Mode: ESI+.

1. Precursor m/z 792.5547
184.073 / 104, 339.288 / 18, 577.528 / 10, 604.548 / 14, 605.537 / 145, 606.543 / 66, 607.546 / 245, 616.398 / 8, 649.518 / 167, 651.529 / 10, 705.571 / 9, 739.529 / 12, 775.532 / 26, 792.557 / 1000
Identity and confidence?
Ion formula probably C45H79NO8P+. It comes off at 5.8 min.
Fragment ions: 792.557 = precursor; 739.529 = C42H76O8P+ (C3H3N lost); 339.288 = C21H39O3+; 184.073 = C5H15NO4P+

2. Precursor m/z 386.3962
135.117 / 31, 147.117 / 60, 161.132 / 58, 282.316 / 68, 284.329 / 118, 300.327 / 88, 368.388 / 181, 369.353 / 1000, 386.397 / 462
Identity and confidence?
Ion formula C24H52NO2+; adduct and structure open. Some main peaks are unassigned, so the spectrum may be mixed. It comes off at 6.0 min.

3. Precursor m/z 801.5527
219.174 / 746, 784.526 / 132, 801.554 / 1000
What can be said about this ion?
Tentatively Irganox 3114, CC(C)(C)c1cc(Cn2c(=O)n(Cc3cc(C(C)(C)C)c(O)c(C(C)(C)C)c3)c(=O)n(Cc3cc(C(C)(C)C)c(O)c(C(C)(C)C)c3)c2=O)cc(C(C)(C)C)c1O (C48H69N3O6, [M+NH4]+). Class: Benzene and substituted derivatives. Estimated probability 0.65. It comes off at 5.7 min.
Fragment ions: 801.554 = precursor; 784.526 = C48H70N3O6+ (NH3 lost); 219.174 = C15H23O+
Candidates for C48H69N3O6 [M+NH4]+, with the chance of each: Irganox 3114, CC(C)(C)c1cc(Cn2c(=O)n(Cc3cc(C(C)(C)C)c(O)c(C(C)(C)C)c3)c(=O)n(Cc3cc(C(C)(C)C)c(O)c(C(C)(C)C)c3)c2=O)cc(C(C)(C)C)c1O (0.65); none of these (0.35)

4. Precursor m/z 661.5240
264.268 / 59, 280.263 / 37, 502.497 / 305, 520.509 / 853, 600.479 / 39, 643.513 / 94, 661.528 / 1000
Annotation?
Likely the lipid PE-Cer 34:1;O2 (C36H73N2O6P, [M+H]+). Estimated probability 0.73. It comes off at 6.0 min.
Fragment ions: 661.528 = precursor; 643.513 = C36H72N2O5P+ (H2O lost); 520.509 = C34H66NO2+; 502.497 = C34H64NO+; 280.263 = C18H34NO+; 264.268 = C18H34N+

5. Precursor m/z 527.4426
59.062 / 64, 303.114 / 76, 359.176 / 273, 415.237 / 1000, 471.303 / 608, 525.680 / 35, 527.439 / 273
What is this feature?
Ion formula C30H59N2O5+; adduct and structure open. Another ion of the same compound would help confirm this. Some main peaks are unassigned, so the spectrum may be mixed. It comes off at 5.7 min.

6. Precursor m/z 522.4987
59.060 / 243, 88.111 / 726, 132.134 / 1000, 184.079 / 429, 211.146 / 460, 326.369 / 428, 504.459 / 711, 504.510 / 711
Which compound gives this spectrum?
By mass alone: 88.111 C5H14N+, 59.060 C2H7N2+. It comes off at 5.5 min.

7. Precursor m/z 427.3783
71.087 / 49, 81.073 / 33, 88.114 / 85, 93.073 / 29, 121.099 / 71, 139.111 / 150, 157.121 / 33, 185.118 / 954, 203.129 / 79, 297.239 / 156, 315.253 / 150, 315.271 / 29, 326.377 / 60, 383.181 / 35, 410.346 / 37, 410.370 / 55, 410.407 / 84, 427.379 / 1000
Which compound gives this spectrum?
Likely formula C26H50O4 ([M+H]+, ion C26H51O4+). Class: Fatty Acyls. A better scan would help confirm this. Estimated probability 0.87. It comes off at 5.6 min.
Fragment ions: 427.379 = precursor; 315.253 = C18H35O4+; 203.129 = C10H19O4+; 185.118 = C10H17O3+; 139.111 = C9H15O+

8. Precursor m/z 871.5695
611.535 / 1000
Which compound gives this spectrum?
Likely the lipid PI O-38:5 (C47H83O12P, [M+H]+). A better scan would help confirm this. Estimated probability 0.76. It comes off at 5.7 min.
Fragment ions: 611.535 = C41H71O3+

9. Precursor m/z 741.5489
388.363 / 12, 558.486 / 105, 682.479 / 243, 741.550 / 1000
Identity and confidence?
Likely formula C39H79N2O7P ([M+Na]+, ion C39H79N2NaO7P+). Class: Sphingolipids. Estimated probability 0.83. It comes off at 5.6 min.
Fragment ions: 741.550 = precursor; 682.479 = C36H70NNaO7P+ (C3H9N lost)

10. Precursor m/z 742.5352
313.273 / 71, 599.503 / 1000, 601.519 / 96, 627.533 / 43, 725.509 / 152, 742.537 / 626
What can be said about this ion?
Tentatively CCCCCC=CCC=CCC=CCC=CCCCC(=O)OC(COC(=O)CCCCCCCCCCCCCCC)COP(=O)(O)OCC or a related isomer (C41H73O8P, [M+NH4]+). Class: Glycerophospholipids. Estimated probability 0.52. It comes off at 5.9 min.
Fragment ions: 742.537 = precursor; 725.509 = C41H74O8P+ (NH3 lost); 601.519 = C39H69O4+; 599.503 = C39H67O4+; 313.273 = C19H37O3+
Candidates for C41H73O8P [M+NH4]+, with the chance of each: CCCCCC=CCC=CCC=CCC=CCCCC(=O)OC(COC(=O)CCCCCCCCCCCCCCC)COP(=O)(O)OCC (0.52); CCCCCC=CCC=CCC=CCC=CCCCC(=O)OCC(COP(=O)(O)OCC)OC(=O)CCCCCCCCCCCCCCC (in silico) (0.03); none of these (0.45)

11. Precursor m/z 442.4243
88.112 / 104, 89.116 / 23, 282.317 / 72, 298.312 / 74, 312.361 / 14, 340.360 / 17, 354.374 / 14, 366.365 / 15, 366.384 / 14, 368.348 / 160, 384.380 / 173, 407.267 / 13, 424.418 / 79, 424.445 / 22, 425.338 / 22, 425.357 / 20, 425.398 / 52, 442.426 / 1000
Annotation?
Ion formula probably C27H56NO3+. A better scan would help confirm this. It comes off at 5.5 min.

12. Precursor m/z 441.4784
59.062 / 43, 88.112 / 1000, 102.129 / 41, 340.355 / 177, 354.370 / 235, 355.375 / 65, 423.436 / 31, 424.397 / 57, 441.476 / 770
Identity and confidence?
By mass alone: 88.112 C5H14N+. Formula candidates: C28H61N2O+ (38% of fragment height). It comes off at 5.6 min.

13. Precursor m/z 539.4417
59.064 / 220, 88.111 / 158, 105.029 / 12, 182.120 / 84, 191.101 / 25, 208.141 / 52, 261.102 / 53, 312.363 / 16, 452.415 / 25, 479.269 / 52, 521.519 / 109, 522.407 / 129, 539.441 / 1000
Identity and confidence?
Ion formula probably C31H59N2O5+. Another ion of the same compound would help confirm this. It comes off at 5.5 min.

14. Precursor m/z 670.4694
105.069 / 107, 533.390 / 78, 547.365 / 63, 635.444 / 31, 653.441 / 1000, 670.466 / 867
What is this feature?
Tentatively CCCCCCCCCCCCCCCCCC(=O)OCC(O)C1OC(c2ccc(C)cc2)OC2COC(c3ccc(C)cc3)OC21 or a related isomer (C40H60O7, [M+NH4]+). Estimated probability 0.59. It comes off at 5.7 min.
Fragment ions: 670.466 = precursor; 653.441 = C40H61O7+ (NH3 lost); 547.365 = C32H51O7+; 105.069 = C8H9+
Candidates for C40H60O7 [M+NH4]+, with the chance of each: CCCCCCCCCCCCCCCCCC(=O)OCC(O)C1OC(c2ccc(C)cc2)OC2COC(c3ccc(C)cc3)OC21 (0.59); none of these (0.41)

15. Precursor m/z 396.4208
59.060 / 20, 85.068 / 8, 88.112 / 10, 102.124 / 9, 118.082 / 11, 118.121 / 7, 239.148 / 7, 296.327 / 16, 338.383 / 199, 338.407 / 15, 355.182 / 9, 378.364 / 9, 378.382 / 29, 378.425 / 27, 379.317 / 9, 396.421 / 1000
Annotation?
Ion formula probably C26H54NO+. A better scan would help confirm this. It comes off at 5.6 min.

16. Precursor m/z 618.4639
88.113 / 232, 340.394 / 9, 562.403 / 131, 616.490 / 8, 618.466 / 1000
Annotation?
Mass differences fit C4H8 to 562.403. By mass alone: 88.113 C5H14N+. Formula candidates: C37H65NO4P+ (92% of fragment height). It comes off at 5.7 min.

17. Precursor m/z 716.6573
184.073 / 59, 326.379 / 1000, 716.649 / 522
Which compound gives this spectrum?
Formula candidates: C46H86NO4+ (81% of fragment height). It comes off at 5.6 min.

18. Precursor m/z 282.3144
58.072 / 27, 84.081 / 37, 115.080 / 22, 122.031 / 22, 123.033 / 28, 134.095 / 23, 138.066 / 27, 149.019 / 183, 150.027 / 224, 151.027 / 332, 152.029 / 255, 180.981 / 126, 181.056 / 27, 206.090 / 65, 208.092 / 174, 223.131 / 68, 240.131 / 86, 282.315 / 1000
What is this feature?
Ion formula C19H40N+; adduct and structure open. Possibly formed in the source. It comes off at 5.6 min.

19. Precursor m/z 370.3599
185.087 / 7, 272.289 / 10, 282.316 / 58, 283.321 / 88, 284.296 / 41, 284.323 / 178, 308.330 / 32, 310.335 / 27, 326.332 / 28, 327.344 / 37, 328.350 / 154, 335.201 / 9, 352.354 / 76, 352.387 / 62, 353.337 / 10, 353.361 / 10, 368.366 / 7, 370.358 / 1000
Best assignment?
Ion formula probably C23H46NO2+. The selected precursor is its M+2 isotope peak. It comes off at 5.6 min.

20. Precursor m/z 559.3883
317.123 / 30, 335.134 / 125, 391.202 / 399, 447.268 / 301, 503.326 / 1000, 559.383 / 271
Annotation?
Likely formula C34H55O4P ([M+H]+, ion C34H56O4P+). A better scan would help confirm this. Estimated probability 0.71. It comes off at 5.8 min.
Fragment ions: 503.326 = C30H48O4P+ (C4H8 lost); 447.268 = C26H40O4P+; 391.202 = C22H32O4P+

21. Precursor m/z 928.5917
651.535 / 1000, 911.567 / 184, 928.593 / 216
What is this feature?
A weak lead: PI 40:6, C49H83O13P, [M+NH4]+. Estimated probability 0.58. It comes off at 5.8 min.
Fragment ions: 928.593 = precursor; 911.567 = C49H84O13P+ (NH3 lost)

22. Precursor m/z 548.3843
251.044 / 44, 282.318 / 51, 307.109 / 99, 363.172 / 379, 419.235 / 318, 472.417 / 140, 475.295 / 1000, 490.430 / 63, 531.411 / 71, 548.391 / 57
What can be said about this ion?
Formula candidates: C32H55NO4P+ (71% of fragment height). It comes off at 5.7 min.

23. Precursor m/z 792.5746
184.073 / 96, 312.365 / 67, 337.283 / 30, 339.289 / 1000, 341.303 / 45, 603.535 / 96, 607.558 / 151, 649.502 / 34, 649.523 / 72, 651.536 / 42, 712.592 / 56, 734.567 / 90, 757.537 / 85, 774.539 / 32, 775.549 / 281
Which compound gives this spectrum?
Likely formula C42H79O10P ([M+NH4]+, ion C42H83NO10P+). Class: Glycerophospholipids. Estimated probability 0.92. It comes off at 5.7 min.
Fragment ions: 775.549 = C42H80O10P+ (NH3 lost); 757.537 = C42H78O9P+ (H2O + NH3 lost); 734.567 = C40H81NO8P+ (C2H2O2 lost); 603.535 = C39H71O4+; 341.303 = C21H41O3+; 339.289 = C21H39O3+; 184.073 = C5H15NO4P+

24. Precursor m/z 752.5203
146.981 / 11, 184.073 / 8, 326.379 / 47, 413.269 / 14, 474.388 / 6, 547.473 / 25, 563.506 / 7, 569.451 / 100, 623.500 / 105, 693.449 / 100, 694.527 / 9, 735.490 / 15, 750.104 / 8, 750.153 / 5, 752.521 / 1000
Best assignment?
Likely formula C40H76NO8P ([M+Na]+, ion C40H76NNaO8P+). Class: Glycerophospholipids. A better scan would help confirm this. Estimated probability 0.89. It comes off at 5.6 min.
Fragment ions: 752.521 = precursor; 735.490 = C40H73NaO8P+ (NH3 lost); 693.449 = C37H67NaO8P+ (C3H9N lost); 547.473 = C35H63O4+; 326.379 = C22H48N+; 146.981 = C2H5NaO4P+

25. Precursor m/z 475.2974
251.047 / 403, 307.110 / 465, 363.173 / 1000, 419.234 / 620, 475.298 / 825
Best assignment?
Tentatively bis(2,4-ditert-butylphenyl) hydrogen phosphate, CC(C)(C)c1ccc(OP(=O)(O)Oc2ccc(C(C)(C)C)cc2C(C)(C)C)c(C(C)(C)C)c1 (C28H43O4P, [M+H]+). Class: Organic phosphoric acids and derivatives. Estimated probability 0.59. It comes off at 5.7 min.
Fragment ions: 475.298 = precursor; 419.234 = C24H36O4P+ (C4H8 lost); 363.173 = C20H28O4P+; 307.110 = C16H20O4P+; 251.047 = C12H12O4P+
Candidates for C28H43O4P [M+H]+, with the chance of each: bis(2,4-ditert-butylphenyl) hydrogen phosphate, CC(C)(C)c1ccc(OP(=O)(O)Oc2ccc(C(C)(C)C)cc2C(C)(C)C)c(C(C)(C)C)c1 (0.59); none of these (0.41)

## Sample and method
Organism: Mus musculus
Treatment: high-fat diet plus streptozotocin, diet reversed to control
Time: 24 weeks of age
Material: dorsal root ganglia
Strain: C57BL/6
Study: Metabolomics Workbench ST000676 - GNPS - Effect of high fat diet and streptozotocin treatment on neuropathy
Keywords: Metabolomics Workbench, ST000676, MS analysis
